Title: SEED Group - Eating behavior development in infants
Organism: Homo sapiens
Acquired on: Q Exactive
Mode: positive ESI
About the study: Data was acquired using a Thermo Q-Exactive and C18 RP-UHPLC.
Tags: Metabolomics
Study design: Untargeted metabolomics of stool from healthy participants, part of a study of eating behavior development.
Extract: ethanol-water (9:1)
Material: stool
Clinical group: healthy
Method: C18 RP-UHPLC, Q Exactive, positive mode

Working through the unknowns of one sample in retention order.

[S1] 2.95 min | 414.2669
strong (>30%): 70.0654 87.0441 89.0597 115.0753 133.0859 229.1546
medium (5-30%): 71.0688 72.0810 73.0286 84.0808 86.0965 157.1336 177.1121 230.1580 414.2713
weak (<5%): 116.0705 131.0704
Tentative composition C18H40NO9+.
Peaks:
73.0286 C3H5O2+
87.0441 C4H7O2+
89.0597 C4H9O2+
115.0753 C6H11O2+
131.0704 C6H11O3+
133.0859 C6H13O3+
177.1121 C8H17O4+
414.2713 C18H40NO9+ precursor

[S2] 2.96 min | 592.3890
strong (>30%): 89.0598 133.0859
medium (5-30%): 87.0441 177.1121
Likely formula C26H54O13 ([M+NH4]+, ion C26H58NO13+). Likely class: Organooxygen compounds.
Peaks:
87.0441 C4H7O2+
89.0598 C4H9O2+
133.0859 C6H13O3+
177.1121 C8H17O4+
Ranked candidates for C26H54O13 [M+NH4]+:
CCOCCOCCOCCOCCOCCOCCOCCOCCOCCOCCOCCOCCO (43%)
OCCOCCOCCOCCOCCOCCCCOCCOCCOCCOCCOCCOCCO (5%)
not listed (52%)

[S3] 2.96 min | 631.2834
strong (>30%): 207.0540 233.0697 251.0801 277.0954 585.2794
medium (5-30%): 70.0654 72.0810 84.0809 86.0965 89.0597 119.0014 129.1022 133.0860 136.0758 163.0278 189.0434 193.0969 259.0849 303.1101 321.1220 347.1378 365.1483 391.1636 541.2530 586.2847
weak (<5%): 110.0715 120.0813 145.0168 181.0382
Precursor loses CH2O2 to 585.2794. By mass alone: 136.0758 C8H10NO+, 133.0860 C6H13O3+, 129.1022 C6H13N2O+, 89.0597 C4H9O2+, 86.0965 C5H12N+, 84.0809 C5H10N+, 72.0810 C4H10N+, 70.0654 C4H8N+. Often a marker: 89.0597 (polyethylene glycol unit), 86.0965 (leucine or isoleucine immonium), 70.0654 (proline immonium); isomers are possible. Formula: undetermined. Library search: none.

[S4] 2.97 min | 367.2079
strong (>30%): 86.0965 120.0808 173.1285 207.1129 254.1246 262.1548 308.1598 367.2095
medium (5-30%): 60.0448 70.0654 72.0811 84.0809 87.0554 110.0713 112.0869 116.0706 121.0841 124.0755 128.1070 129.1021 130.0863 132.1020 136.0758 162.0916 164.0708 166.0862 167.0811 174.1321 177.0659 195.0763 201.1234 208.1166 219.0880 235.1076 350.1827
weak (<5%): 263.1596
By mass alone: 173.1285 C8H17N2O2+, 136.0758 C8H10NO+, 132.1020 C6H14NO2+, 130.0863 C6H12NO2+, 128.1070 C7H14NO+, 120.0808 C8H10N+, 116.0706 C5H10NO2+, 112.0869 C5H10N3+, 110.0713 C5H8N3+, 87.0554 C3H7N2O+, 86.0965 C5H12N+, 84.0809 C5H10N+, 72.0811 C4H10N+, 70.0654 C4H8N+, 60.0448 C2H6NO+. Often a marker: 120.0808 (phenylalanine immonium), 86.0965 (leucine or isoleucine immonium), 84.0809 (lysine or pipecolate immonium); isomers are possible. Formula candidates: C16H27N6O4+, score 0.30. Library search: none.

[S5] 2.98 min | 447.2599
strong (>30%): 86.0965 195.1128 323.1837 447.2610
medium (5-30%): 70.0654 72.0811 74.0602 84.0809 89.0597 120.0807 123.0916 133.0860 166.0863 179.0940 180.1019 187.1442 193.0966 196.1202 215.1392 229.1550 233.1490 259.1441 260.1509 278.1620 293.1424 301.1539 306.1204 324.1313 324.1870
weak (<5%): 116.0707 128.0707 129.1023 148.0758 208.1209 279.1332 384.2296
Tentative composition C23H35N4O5+. The call may need more than this one scan.
Peaks:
70.0654 C4H8N+
72.0811 C4H10N+
74.0602 C3H8NO+
84.0809 C5H10N+
86.0965 C5H12N+
116.0707 C5H10NO2+
120.0807 C8H10N+
123.0916 C7H11N2+
128.0707 C6H10NO2+
129.1023 C6H13N2O+
148.0758 C9H10NO+
166.0863 C9H12NO2+
180.1019 C10H14NO2+
187.1442 C9H19N2O2+
193.0966 C10H13N2O2+
195.1128 C10H15N2O2+
215.1392 C10H19N2O3+
229.1550 C11H21N2O3+
233.1490 C10H21N2O4+
259.1441 C15H19N2O2+ (loss of C8H16N2O3)
278.1620 C15H22N2O3+•
279.1332 C14H19N2O4+ (loss of C9H16N2O)
301.1539 C17H21N2O3+ (loss of C6H14N2O2)
384.2296 C22H30N3O3+ (loss of CH5NO2)
447.2610 C23H35N4O5+ precursor

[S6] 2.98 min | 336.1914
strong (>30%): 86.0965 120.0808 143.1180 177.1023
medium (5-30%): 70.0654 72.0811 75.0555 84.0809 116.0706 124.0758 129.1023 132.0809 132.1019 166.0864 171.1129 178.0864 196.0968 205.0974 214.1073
[M+H]+ of C17H25N3O4; a weak lead is Gly-Leu-Phe, CC(C)CC(NC(=O)CN)C(=O)NC(Cc1ccccc1)C(=O)O or something close to it.
Peaks:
70.0654 C4H8N+
72.0811 C4H10N+
75.0555 C2H7N2O+
84.0809 C5H10N+
86.0965 C5H12N+
116.0706 C5H10NO2+
120.0808 C8H10N+
124.0758 C7H10NO+
129.1023 C6H13N2O+
132.0809 C9H10N+
132.1019 C6H14NO2+
143.1180 C7H15N2O+ (loss of C10H11NO3)
166.0864 C9H12NO2+ (loss of C8H14N2O2)
171.1129 C8H15N2O2+ (loss of C9H11NO2)
177.1023 C10H13N2O+ (loss of C7H13NO3)
178.0864 C10H12NO2+ (loss of C7H14N2O2)
196.0968 C10H14NO3+ (loss of C7H12N2O)
205.0974 C11H13N2O2+ (loss of C6H13NO2)
214.1073 C10H16NO4+ (loss of C7H10N2)
Ranked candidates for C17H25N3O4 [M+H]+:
Gly-Leu-Phe, CC(C)CC(NC(=O)CN)C(=O)NC(Cc1ccccc1)C(=O)O (29%)
Gly-Phe-Leu, CC(C)CC(NC(=O)C(Cc1ccccc1)NC(=O)CN)C(=O)O (5%)
Gly-Phe-Ile, CCC(C)C(NC(=O)C(Cc1ccccc1)NC(=O)CN)C(=O)O (5%)
Gly-Ile-Phe, CCC(C)C(NC(=O)CN)C(=O)NC(Cc1ccccc1)C(=O)O (5%)
not listed (56%)

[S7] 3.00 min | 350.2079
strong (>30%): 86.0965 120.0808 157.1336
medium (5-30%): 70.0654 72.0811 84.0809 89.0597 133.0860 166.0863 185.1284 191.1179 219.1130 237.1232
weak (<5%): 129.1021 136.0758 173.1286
Likely formula C18H27N3O4 ([M+H]+, ion C18H28N3O4+).
Peaks:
70.0654 C4H8N+
72.0811 C4H10N+
84.0809 C5H10N+
86.0965 C5H12N+
120.0808 C8H10N+
129.1021 C6H13N2O+
136.0758 C8H10NO+
157.1336 C8H17N2O+ (loss of C10H11NO3)
166.0863 C9H12NO2+ (loss of C9H16N2O2)
173.1286 C8H17N2O2+ (loss of C10H11NO2)
185.1284 C9H17N2O2+ (loss of C9H11NO2)
191.1179 C11H15N2O+ (loss of C7H13NO3)
219.1130 C12H15N2O2+ (loss of C6H13NO2)
237.1232 C12H17N2O3+ (loss of C6H11NO)
Ranked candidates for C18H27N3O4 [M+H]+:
Ala-Ile-Phe, CCC(C)C(NC(=O)C(C)N)C(=O)NC(Cc1ccccc1)C(=O)O (8%)
Leu-Ala-Phe, CC(C)CC(N)C(=O)NC(C)C(=O)NC(Cc1ccccc1)C(=O)O (5%)
not listed (87%)

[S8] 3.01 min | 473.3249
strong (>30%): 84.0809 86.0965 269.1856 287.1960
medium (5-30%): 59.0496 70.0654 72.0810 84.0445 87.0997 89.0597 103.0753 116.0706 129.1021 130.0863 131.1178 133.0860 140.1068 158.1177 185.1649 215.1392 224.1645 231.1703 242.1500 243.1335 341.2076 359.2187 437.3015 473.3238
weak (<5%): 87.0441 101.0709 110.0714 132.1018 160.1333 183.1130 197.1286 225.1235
Likely formula C24H44N2O7 ([M+H]+, ion C24H45N2O7+).
Peaks:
59.0496 C3H7O+
70.0654 C4H8N+
72.0810 C4H10N+
84.0445 C4H6NO+
84.0809 C5H10N+
86.0965 C5H12N+
87.0441 C4H7O2+
101.0709 C4H9N2O+
103.0753 C5H11O2+
116.0706 C5H10NO2+
129.1021 C6H13N2O+
130.0863 C6H12NO2+
131.1178 C6H15N2O+
132.1018 C6H14NO2+
140.1068 C8H14NO+
158.1177 C8H16NO2+
160.1333 C8H18NO2+
183.1130 C9H15N2O2+
185.1649 C10H21N2O+
197.1286 C10H17N2O2+
215.1392 C10H19N2O3+
224.1645 C13H22NO2+
225.1235 C11H17N2O3+
231.1703 C11H23N2O3+
243.1335 C11H19N2O4+
269.1856 C14H25N2O3+
287.1960 C14H27N2O4+ (loss of C10H18O3)
341.2076 C17H29N2O5+ (loss of C7H16O2)
359.2187 C17H31N2O6+ (loss of C7H14O)
437.3015 C24H41N2O5+ (loss of 2 H2O)
473.3238 C24H45N2O7+ precursor

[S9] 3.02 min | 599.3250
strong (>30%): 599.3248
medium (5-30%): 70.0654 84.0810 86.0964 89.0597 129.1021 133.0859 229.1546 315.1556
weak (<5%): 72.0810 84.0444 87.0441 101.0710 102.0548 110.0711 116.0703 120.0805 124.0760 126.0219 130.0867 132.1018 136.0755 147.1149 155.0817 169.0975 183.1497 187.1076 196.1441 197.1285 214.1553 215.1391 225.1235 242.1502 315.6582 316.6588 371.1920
By mass alone: 155.0817 C7H11N2O2+, 133.0859 C6H13O3+, 132.1018 C6H14NO2+, 130.0867 C6H12NO2+, 129.1021 C6H13N2O+, 120.0805 C8H10N+, 116.0703 C5H10NO2+, 110.0711 C5H8N3+, 102.0548 C4H8NO2+, 101.0710 C4H9N2O+, 89.0597 C4H9O2+, 87.0441 C4H7O2+, 86.0964 C5H12N+, 84.0810 C5H10N+, 84.0444 C4H6NO+, 72.0810 C4H10N+, 70.0654 C4H8N+. Often a marker: 133.0859 (polyethylene glycol unit), 120.0805 (phenylalanine immonium), 110.0711 (histidine immonium); isomers are possible. Formula candidates: C23H47N6O12+, score 0.09. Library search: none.

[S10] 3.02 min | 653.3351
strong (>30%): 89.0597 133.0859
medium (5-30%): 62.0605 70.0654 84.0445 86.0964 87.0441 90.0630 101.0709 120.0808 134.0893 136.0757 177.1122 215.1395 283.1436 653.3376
By mass alone: 136.0757 C8H10NO+, 133.0859 C6H13O3+, 120.0808 C8H10N+, 101.0709 C4H9N2O+, 89.0597 C4H9O2+, 87.0441 C4H7O2+, 86.0964 C5H12N+, 84.0445 C4H6NO+, 70.0654 C4H8N+, 62.0605 C2H8NO+. Often a marker: 133.0859 (polyethylene glycol unit), 89.0597 (polyethylene glycol unit); isomers are possible. Formula: undetermined. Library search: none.

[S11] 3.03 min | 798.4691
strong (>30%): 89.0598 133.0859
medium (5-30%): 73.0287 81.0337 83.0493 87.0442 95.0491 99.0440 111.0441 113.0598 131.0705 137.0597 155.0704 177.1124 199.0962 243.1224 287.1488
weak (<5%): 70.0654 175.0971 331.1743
By mass alone: 155.0704 C8H11O3+, 133.0859 C6H13O3+, 131.0705 C6H11O3+, 113.0598 C6H9O2+, 111.0441 C6H7O2+, 99.0440 C5H7O2+, 95.0491 C6H7O+, 89.0598 C4H9O2+, 87.0442 C4H7O2+, 83.0493 C5H7O+, 81.0337 C5H5O+, 73.0287 C3H5O2+. Often a marker: 133.0859 (polyethylene glycol unit), 89.0598 (polyethylene glycol unit); isomers are possible. Formula: undetermined. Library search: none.

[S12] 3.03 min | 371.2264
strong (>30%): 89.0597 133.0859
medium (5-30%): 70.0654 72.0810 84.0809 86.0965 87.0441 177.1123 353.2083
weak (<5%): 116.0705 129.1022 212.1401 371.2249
Likely formula C17H30N4O5 ([M+H]+, ion C17H31N4O5+). This scan alone may not settle the call.
Peaks:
70.0654 C4H8N+
72.0810 C4H10N+
84.0809 C5H10N+
86.0965 C5H12N+
87.0441 C4H7O2+
116.0705 C5H10NO2+
129.1022 C6H13N2O+
212.1401 C10H18N3O2+ (loss of C7H13NO3)
371.2249 C17H31N4O5+ precursor

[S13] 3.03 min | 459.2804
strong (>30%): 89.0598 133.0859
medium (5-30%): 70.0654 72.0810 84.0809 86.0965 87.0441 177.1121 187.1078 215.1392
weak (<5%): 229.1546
By mass alone: 133.0859 C6H13O3+, 89.0598 C4H9O2+, 87.0441 C4H7O2+, 86.0965 C5H12N+, 84.0809 C5H10N+, 72.0810 C4H10N+, 70.0654 C4H8N+. Often a marker: 133.0859 (polyethylene glycol unit), 89.0598 (polyethylene glycol unit), 86.0965 (leucine or isoleucine immonium); isomers are possible. Formula candidates: C21H39N4O7+, score 0.13. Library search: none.

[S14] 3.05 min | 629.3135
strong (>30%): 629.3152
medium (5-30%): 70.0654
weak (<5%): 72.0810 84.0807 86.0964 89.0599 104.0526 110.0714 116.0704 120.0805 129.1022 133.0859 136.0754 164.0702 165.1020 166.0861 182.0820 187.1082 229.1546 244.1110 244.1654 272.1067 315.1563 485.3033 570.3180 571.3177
Tentative composition C27H45N6O11+. The call may need more than this one scan.
Peaks:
70.0654 C4H8N+
72.0810 C4H10N+
84.0807 C5H10N+
86.0964 C5H12N+
89.0599 C4H9O2+
110.0714 C5H8N3+
116.0704 C5H10NO2+
120.0805 C8H10N+
129.1022 C6H13N2O+
133.0859 C6H13O3+
136.0754 C8H10NO+
164.0702 C9H10NO2+
165.1020 C9H13N2O+
166.0861 C9H12NO2+
182.0820 C9H12NO3+
187.1082 C8H15N2O3+
229.1546 C11H21N2O3+
244.1110 C18H14N+
244.1654 C11H22N3O3+
272.1067 C19H14NO+
629.3152 C27H45N6O11+ precursor
Ranked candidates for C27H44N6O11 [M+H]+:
CC(=O)NC(CCCN(O)C(C)=O)C(=O)OCCC(C)=CC(=O)N(O)CCCC1N=C(O)C(CCCN(O)C(C)=O)N=C1O (40%)
not listed (60%)

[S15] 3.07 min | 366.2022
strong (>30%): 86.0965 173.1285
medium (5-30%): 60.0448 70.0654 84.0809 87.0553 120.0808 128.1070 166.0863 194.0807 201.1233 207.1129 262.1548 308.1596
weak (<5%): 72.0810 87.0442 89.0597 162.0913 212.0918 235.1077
[M+H]+ of C18H27N3O5; a weak lead is Ser-Leu-Phe, CC(C)CC(NC(=O)C(N)CO)C(=O)NC(Cc1ccccc1)C(=O)O or something close to it. Likely class: Polypeptides.
Peaks:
60.0448 C2H6NO+
70.0654 C4H8N+
72.0810 C4H10N+
84.0809 C5H10N+
86.0965 C5H12N+
87.0442 C4H7O2+
87.0553 C3H7N2O+
120.0808 C8H10N+
128.1070 C7H14NO+
162.0913 C10H12NO+
166.0863 C9H12NO2+
173.1285 C8H17N2O2+ (loss of C10H11NO3)
194.0807 C10H12NO3+ (loss of C8H16N2O2)
201.1233 C9H17N2O3+ (loss of C9H11NO2)
207.1129 C11H15N2O2+ (loss of C7H13NO3)
212.0918 C10H14NO4+ (loss of C8H14N2O)
235.1077 C12H15N2O3+ (loss of C6H13NO2)
262.1548 C14H20N3O2+ (loss of C4H8O3)
308.1596 C15H22N3O4+ (loss of C3H6O)
Ranked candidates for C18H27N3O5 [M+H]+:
Ser-Leu-Phe, CC(C)CC(NC(=O)C(N)CO)C(=O)NC(Cc1ccccc1)C(=O)O (26%)
Ser-Ile-Phe, CCC(C)C(NC(=O)C(N)CO)C(=O)NC(Cc1ccccc1)C(=O)O (7%)
not listed (67%)

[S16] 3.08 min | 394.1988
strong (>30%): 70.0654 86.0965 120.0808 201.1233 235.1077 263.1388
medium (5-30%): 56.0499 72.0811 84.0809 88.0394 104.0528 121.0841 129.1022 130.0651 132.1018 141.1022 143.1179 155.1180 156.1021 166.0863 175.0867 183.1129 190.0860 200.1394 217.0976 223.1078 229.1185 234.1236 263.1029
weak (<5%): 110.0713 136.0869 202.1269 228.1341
Likely formula C19H27N3O6 ([M+H]+, ion C19H28N3O6+). Likely class: Polypeptides.
Peaks:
56.0499 C3H6N+
70.0654 C4H8N+
72.0811 C4H10N+
84.0809 C5H10N+
86.0965 C5H12N+
88.0394 C3H6NO2+
110.0713 C5H8N3+
120.0808 C8H10N+
129.1022 C6H13N2O+
130.0651 C9H8N+
132.1018 C6H14NO2+
136.0869 C7H10N3+
141.1022 C7H13N2O+
143.1179 C7H15N2O+
155.1180 C8H15N2O+
156.1021 C8H14NO2+
166.0863 C9H12NO2+
175.0867 C10H11N2O+
183.1129 C9H15N2O2+
190.0860 C11H12NO2+
200.1394 C9H18N3O2+ (loss of C10H10O4)
201.1233 C9H17N2O3+ (loss of C10H11NO3)
217.0976 C12H13N2O2+ (loss of C7H15NO4)
223.1078 C11H15N2O3+ (loss of C8H13NO3)
228.1341 C10H18N3O3+ (loss of C9H10O3)
229.1185 C10H17N2O4+ (loss of C9H11NO2)
234.1236 C12H16N3O2+ (loss of C7H12O4)
235.1077 C12H15N2O3+ (loss of C7H13NO3)
263.1029 C13H15N2O4+ (loss of C6H13NO2)
263.1388 C14H19N2O3+ (loss of C5H9NO3)
Ranked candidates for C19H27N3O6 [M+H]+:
Asp-Phe-Ile, CCC(C)C(NC(=O)C(Cc1ccccc1)NC(=O)C(N)CC(=O)O)C(=O)O (17%)
Asp-Ile-Phe, CCC(C)C(NC(=O)C(N)CC(=O)O)C(=O)NC(Cc1ccccc1)C(=O)O (4%)
not listed (79%)
